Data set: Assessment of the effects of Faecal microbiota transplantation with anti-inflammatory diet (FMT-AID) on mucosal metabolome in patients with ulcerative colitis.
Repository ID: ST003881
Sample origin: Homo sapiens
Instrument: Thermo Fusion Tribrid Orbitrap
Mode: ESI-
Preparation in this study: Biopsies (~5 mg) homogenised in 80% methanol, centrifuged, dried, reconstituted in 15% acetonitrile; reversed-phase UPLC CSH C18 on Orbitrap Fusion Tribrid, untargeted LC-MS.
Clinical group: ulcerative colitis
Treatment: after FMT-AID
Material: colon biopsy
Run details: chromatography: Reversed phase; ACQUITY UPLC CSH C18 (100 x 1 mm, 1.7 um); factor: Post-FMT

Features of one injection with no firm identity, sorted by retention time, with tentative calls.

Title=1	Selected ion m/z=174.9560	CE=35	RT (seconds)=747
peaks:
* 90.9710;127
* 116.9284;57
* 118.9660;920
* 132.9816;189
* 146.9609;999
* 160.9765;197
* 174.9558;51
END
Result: Probably not a sample metabolite as such: calcium adduct ion, CaC3H3O6-. Estimated probability 0.89.

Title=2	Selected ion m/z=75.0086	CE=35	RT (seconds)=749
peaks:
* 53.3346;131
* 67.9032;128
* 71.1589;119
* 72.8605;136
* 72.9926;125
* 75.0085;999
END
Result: Ion formula C2H3O3-; adduct and structure open. May be an in-source fragment.

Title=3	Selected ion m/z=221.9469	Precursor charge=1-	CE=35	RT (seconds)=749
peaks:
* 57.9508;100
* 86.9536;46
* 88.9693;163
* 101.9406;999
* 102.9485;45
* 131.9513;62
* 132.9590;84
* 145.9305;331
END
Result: Reads as inorganic or metal-containing ion. Estimated probability 0.80.

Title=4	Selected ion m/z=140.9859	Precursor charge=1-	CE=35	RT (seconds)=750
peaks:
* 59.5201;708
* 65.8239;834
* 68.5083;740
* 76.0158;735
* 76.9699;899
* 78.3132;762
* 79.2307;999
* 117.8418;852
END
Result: Reads as inorganic or metal-containing ion. A better scan would help confirm this. Estimated probability 0.78.

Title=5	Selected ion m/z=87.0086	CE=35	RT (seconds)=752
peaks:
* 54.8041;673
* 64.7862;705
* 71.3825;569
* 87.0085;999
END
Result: Ion formula C3H3O3-; adduct and structure open. May be an in-source fragment. Some main peaks are unassigned, so the spectrum may be mixed.

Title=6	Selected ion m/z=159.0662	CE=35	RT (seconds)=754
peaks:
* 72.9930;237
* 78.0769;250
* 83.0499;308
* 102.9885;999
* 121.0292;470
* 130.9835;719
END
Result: Best ion formula, uncertain: C7H11O4-. Some main peaks are unassigned, so the spectrum may be mixed.

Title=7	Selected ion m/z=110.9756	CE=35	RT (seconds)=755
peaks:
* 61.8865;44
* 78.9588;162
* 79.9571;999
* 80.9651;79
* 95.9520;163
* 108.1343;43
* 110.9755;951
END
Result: Probably not a sample metabolite as such: magnesium adduct ion, MgC3H3OS-. Estimated probability 0.68. The spectrum may be mixed.

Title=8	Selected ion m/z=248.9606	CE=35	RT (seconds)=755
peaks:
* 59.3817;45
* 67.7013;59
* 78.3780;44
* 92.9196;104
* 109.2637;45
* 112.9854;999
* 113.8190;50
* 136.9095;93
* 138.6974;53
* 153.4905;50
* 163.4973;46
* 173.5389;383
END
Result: Reads as inorganic or metal-containing ion. A better scan would help confirm this. Estimated probability 0.78.
